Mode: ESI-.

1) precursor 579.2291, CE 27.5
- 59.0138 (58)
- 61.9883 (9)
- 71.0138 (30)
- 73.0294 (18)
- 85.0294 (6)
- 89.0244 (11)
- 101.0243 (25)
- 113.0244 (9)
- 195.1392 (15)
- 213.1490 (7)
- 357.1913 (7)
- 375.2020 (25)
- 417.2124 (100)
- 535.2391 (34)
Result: Tentative composition C25H39O15-.
Peaks: 59.0138 C2H3O2-; 71.0138 C3H3O2-; 73.0294 C3H5O2-; 85.0294 C4H5O2-; 89.0244 C3H5O3-; 101.0243 C4H5O3-; 113.0244 C5H5O3-; 195.1392 C12H19O2-; 213.1490 C12H21O3-; 357.1913 C18H29O7-; 375.2020 C18H31O8-; 417.2124 C20H33O9-; 535.2391 C24H39O13-

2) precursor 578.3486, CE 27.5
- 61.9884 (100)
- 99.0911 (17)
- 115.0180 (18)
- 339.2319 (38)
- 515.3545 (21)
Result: Tentative composition C35H48NO6-.

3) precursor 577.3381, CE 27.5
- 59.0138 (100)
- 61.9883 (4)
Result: Ion C32H49O9-, likely [M-H]- of C32H50O9; structure open.
Peaks: 59.0138 C2H3O2-

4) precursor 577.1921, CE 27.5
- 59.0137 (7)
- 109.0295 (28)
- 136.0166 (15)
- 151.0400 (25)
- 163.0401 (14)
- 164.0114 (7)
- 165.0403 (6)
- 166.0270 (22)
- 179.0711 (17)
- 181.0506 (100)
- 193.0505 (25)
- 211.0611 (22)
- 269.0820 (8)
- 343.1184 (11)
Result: Tentative composition C28H33O13-.
Peaks: 59.0137 C2H3O2-; 109.0295 C6H5O2-; 136.0166 C7H4O3-•; 151.0400 C8H7O3-; 163.0401 C9H7O3-; 165.0403 C5H9O6-; 166.0270 C8H6O4-•; 179.0711 C10H11O3-; 181.0506 C9H9O4-; 193.0505 C10H9O4-; 211.0611 C10H11O5-; 269.0820 C16H13O4-; 343.1184 C19H19O6-

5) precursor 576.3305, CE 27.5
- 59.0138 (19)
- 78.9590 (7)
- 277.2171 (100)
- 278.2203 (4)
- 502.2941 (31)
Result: Ion C28H51NO9P-, likely [M+CH3COO]- of C26H48NO7P; structure open.
Peaks: 59.0138 C2H3O2-; 78.9590 O3P-; 277.2171 C18H29O2-; 502.2941 C25H45NO7P-

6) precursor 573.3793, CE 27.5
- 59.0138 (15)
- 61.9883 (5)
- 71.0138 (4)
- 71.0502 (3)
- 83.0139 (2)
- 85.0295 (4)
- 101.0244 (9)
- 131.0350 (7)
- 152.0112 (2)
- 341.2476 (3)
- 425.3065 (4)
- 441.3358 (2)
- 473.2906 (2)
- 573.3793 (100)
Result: Tentative composition C34H53O7-.
Peaks: 59.0138 C2H3O2-; 71.0138 C3H3O2-; 71.0502 C4H7O-; 83.0139 C4H3O2-; 85.0295 C4H5O2-; 101.0244 C4H5O3-; 131.0350 C5H7O4-; 152.0112 C7H4O4-•; 425.3065 C28H41O3-; 473.2906 C28H41O6-; 573.3793 C34H53O7- precursor

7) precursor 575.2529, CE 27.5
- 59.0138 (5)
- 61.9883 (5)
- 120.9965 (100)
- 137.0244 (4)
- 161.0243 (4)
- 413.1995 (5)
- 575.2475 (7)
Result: Tentative formulas, best first: C29H40N2O8P- (96% of fragment height).

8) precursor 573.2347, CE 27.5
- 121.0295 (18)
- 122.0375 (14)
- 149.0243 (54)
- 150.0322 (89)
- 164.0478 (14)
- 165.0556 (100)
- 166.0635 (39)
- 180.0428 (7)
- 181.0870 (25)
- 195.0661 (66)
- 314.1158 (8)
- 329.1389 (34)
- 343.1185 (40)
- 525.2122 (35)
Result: [M-H]- of C30H38O11; best candidate, uncertain: COc1cc(C(O)C(CO)Oc2ccc(C(O)C(CO)Oc3ccc(CCCO)cc3OC)cc2OC)ccc1O.
Peaks: 121.0295 C7H5O2-; 122.0375 C7H6O2-•; 149.0243 C8H5O3-; 150.0322 C8H6O3-•; 164.0478 C9H8O3-•; 165.0556 C9H9O3-; 166.0635 C9H10O3-•; 181.0870 C10H13O3-; 195.0661 C10H11O4-; 329.1389 C19H21O5-; 343.1185 C19H19O6-; 525.2122 C29H33O9-
Ranked candidates for C30H38O11 [M-H]-: COc1cc(C(O)C(CO)Oc2ccc(C(O)C(CO)Oc3ccc(CCCO)cc3OC)cc2OC)ccc1O, p=0.70; something else, p=0.30

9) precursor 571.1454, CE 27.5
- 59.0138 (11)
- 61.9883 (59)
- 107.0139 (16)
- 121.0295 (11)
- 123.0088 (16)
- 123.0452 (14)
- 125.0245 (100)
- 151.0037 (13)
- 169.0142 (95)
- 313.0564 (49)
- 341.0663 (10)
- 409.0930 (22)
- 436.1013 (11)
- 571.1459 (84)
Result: Tentative composition C28H27O13-.
Peaks: 59.0138 C2H3O2-; 121.0295 C7H5O2-; 123.0452 C7H7O2-; 125.0245 C6H5O3-; 169.0142 C7H5O5-; 313.0564 C13H13O9-; 341.0663 C18H13O7-; 409.0930 C22H17O8-; 436.1013 C20H20O11-•; 571.1459 C28H27O13- precursor

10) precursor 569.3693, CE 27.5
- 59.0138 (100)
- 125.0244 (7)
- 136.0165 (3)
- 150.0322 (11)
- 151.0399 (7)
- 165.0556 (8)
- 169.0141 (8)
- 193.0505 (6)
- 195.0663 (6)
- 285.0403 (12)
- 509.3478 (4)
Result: Tentative composition C31H53O9-.
Peaks: 59.0138 C2H3O2-; 125.0244 C6H5O3-; 150.0322 C8H6O3-•; 151.0399 C8H7O3-; 165.0556 C9H9O3-; 169.0141 C7H5O5-; 193.0505 C10H9O4-; 195.0663 C10H11O4-; 509.3478 C29H49O7-

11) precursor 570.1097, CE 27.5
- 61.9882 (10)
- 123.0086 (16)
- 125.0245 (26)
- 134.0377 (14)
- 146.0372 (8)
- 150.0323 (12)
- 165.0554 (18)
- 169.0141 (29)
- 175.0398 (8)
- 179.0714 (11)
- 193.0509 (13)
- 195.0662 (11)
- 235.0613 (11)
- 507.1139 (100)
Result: Small ions: 125.0245 C6H5O3-.

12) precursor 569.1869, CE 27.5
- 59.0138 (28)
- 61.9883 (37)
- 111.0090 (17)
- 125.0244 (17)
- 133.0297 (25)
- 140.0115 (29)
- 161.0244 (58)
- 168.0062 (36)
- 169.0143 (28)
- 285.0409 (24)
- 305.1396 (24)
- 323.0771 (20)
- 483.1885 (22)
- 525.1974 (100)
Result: Tentative composition C26H33O14-.
Peaks: 59.0138 C2H3O2-; 111.0090 C5H3O3-; 125.0244 C6H5O3-; 133.0297 C8H5O2-; 140.0115 C6H4O4-•; 161.0244 C9H5O3-; 168.0062 C7H4O5-•; 169.0143 C7H5O5-; 285.0409 C15H9O6-; 305.1396 C17H21O5-; 323.0771 C15H15O8-; 483.1885 C23H31O11-; 525.1974 C25H33O12-

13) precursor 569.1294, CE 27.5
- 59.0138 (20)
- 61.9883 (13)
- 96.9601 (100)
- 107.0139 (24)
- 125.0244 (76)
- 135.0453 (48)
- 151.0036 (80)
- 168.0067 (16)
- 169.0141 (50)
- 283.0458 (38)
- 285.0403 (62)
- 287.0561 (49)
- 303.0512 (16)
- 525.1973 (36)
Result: Tentative composition C28H25O13-.
Peaks: 59.0138 C2H3O2-; 125.0244 C6H5O3-; 135.0453 C8H7O2-; 168.0067 C7H4O5-•; 169.0141 C7H5O5-; 283.0458 C12H11O8-; 285.0403 C15H9O6-; 287.0561 C15H11O6-; 303.0512 C15H11O7-

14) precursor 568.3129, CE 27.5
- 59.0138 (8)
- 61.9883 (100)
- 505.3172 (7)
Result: Tentative composition C29H46NO10-.
Peaks: 59.0138 C2H3O2-

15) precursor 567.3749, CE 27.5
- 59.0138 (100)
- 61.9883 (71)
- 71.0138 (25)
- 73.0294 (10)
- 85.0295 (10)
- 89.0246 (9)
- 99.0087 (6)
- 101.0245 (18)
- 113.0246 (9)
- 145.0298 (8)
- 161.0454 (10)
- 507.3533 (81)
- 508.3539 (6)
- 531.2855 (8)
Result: Tentative composition C28H55O11-.
Peaks: 59.0138 C2H3O2-; 71.0138 C3H3O2-; 73.0294 C3H5O2-; 85.0295 C4H5O2-; 89.0246 C3H5O3-; 99.0087 C4H3O3-; 101.0245 C4H5O3-; 113.0246 C5H5O3-; 145.0298 C9H5O2-; 161.0454 C6H9O5-; 507.3533 C26H51O9-

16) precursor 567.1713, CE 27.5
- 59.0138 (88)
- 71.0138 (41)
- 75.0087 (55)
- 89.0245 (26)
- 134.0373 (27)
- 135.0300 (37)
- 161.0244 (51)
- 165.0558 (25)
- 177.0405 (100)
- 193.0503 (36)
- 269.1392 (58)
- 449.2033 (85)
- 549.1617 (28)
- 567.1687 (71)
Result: Neutral losses: H2O to 549.1617. Small ions: 89.0245 C3H5O3-, 75.0087 C2H3O3-, 71.0138 C3H3O2-, 59.0138 C2H3O2-. Possible markers: 89.0245 (lactate).

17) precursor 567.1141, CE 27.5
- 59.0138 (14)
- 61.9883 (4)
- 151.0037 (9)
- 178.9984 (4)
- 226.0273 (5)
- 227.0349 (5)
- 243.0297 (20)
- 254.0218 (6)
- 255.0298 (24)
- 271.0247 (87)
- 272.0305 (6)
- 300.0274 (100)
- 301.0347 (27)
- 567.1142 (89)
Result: [M-H]- of C28H24O13; a weak lead is O=C(OC1C(Oc2c(-c3ccc(O)c(O)c3)oc3cc(O)cc(O)c3c2=O)OC(CO)C(O)C1O)c1ccccc1 or something close to it.
Peaks: 59.0138 C2H3O2-; 227.0349 C13H7O4-; 243.0297 C13H7O5-; 300.0274 C15H8O7-•; 567.1142 C28H23O13- precursor
Ranked candidates for C28H24O13 [M-H]-: O=C(OCC1OC(Oc2c(-c3ccc(O)c(O)c3)oc3cc(O)cc(O)c3c2=O)C(O)C(O)C1O)c1ccccc1, p=0.30; O=C(OC1C(Oc2c(-c3ccc(O)c(O)c3)oc3cc(O)cc(O)c3c2=O)OC(CO)C(O)C1O)c1ccccc1, p=0.11; O=C(OC1C(CO)OC(Oc2c(-c3ccc(O)c(O)c3)oc3cc(O)cc(O)c3c2=O)C(O)C1O)c1ccccc1 (in silico), p=0.03; something else, p=0.56

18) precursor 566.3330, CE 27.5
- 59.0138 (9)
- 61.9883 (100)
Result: Tentative formulas, best first: C30H48NO9- (88% of fragment height). Small ions: 59.0138 C2H3O2-.

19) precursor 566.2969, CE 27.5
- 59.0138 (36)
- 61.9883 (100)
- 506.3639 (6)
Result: Tentative formulas, best first: C29H44NO10- (75% of fragment height). Small ions: 59.0138 C2H3O2-.

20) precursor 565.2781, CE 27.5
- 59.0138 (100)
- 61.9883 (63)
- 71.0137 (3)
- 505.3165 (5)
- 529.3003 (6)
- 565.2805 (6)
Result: Small ions: 59.0138 C2H3O2-.

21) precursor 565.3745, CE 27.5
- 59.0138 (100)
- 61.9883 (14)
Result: Tentative composition C32H53O8-.
Peaks: 59.0138 C2H3O2-

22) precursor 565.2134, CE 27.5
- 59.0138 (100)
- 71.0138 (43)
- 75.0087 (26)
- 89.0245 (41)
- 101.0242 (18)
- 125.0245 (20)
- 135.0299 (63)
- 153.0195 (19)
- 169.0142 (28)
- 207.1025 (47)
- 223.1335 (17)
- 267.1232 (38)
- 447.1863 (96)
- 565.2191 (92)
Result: Tentative formulas, best first: C18H38N4O14P- (100% of fragment height). Under C18H38N4O14P-: assigned ions: 447.1863 C14H32N4O10P-, 267.1232 C8H20N4O4P-, 135.0299 C4H7O5-, 125.0245 C6H5O3-, 101.0242 C4H5O3-, 89.0245 C3H5O3-, 75.0087 C2H3O3-, 71.0138 C3H3O2-, 59.0138 C2H3O2-.

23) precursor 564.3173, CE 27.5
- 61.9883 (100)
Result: Tentative composition C30H46NO9-.

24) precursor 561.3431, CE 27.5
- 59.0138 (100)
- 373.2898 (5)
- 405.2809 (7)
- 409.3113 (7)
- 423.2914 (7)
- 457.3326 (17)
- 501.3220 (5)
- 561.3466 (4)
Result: Ion C32H49O8-, likely [M-H]- of C32H50O8; structure open.
Peaks: 59.0138 C2H3O2-; 409.3113 C28H41O2-; 423.2914 C28H39O3-; 457.3326 C29H45O4-; 501.3220 C30H45O6-; 561.3466 C32H49O8- precursor
Ranked candidates for C32H50O8 [M-H]-: Hemslecin A, CC(=O)OC(C)(C)CCC(=O)C(C)(O)C1C(O)CC2(C)C3CC=C4C(CC(O)C(O)C4(C)C)C3(C)C(=O)CC12C, p=0.22; something else, p=0.78

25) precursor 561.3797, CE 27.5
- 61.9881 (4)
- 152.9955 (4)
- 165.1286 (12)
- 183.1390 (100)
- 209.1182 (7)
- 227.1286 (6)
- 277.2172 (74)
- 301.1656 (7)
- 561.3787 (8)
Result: Tentative composition C33H53O7-.
Peaks: 165.1286 C11H17O-; 183.1390 C11H19O2-; 209.1182 C12H17O3-; 227.1286 C12H19O4-; 277.2172 C18H29O2-; 301.1656 C15H25O6-; 561.3787 C33H53O7- precursor

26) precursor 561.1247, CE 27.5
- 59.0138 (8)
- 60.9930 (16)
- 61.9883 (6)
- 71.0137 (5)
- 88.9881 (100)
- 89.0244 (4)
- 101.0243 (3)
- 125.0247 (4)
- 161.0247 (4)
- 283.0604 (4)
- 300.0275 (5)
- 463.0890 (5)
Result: Tentative composition C26H25O14-.
Peaks: 59.0138 C2H3O2-; 60.9930 CHO3-; 71.0137 C3H3O2-; 88.9881 C2HO4-; 161.0247 C9H5O3-; 463.0890 C21H19O12-

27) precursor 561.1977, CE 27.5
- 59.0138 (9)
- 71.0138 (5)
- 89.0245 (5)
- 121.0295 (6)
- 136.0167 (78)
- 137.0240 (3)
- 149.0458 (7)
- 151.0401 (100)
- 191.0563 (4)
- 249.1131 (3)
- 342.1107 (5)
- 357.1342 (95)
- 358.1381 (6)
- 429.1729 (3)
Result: Ion C28H33O12-, likely [M-H]- of C28H34O12; structure open.
Peaks: 59.0138 C2H3O2-; 71.0138 C3H3O2-; 89.0245 C3H5O3-; 121.0295 C7H5O2-; 136.0167 C7H4O3-•; 149.0458 C5H9O5-; 151.0401 C8H7O3-; 357.1342 C20H21O6-
Ranked candidates for C28H34O12 [M-H]-: COc1cc(C2OCC3C(c4ccc(OC5OC(COC(C)=O)C(O)C(O)C5O)c(OC)c4)OCC23)ccc1O (in silico), p=0.07; COc1cc(C2OCC3C(c4ccc(OC5OC(CO)C(O)C(O)C5OC(C)=O)c(OC)c4)OCC23)ccc1O (in silico), p=0.03; something else, p=0.90

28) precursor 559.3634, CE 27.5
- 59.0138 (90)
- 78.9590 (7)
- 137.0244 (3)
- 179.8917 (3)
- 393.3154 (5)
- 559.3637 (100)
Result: Tentative composition C33H51O7-.
Peaks: 59.0138 C2H3O2-; 559.3637 C33H51O7- precursor

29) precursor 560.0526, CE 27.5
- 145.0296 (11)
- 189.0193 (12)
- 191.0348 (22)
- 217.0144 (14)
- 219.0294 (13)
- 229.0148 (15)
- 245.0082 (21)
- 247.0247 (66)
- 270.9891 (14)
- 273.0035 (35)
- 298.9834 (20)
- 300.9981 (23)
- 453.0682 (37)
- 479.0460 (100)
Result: No annotation.

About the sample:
Study organism: Rosa multiflora
MS platform: Q Exactive
Project: Reference metabolome of Rosa multiflora, several tissues, redundant spectra removed
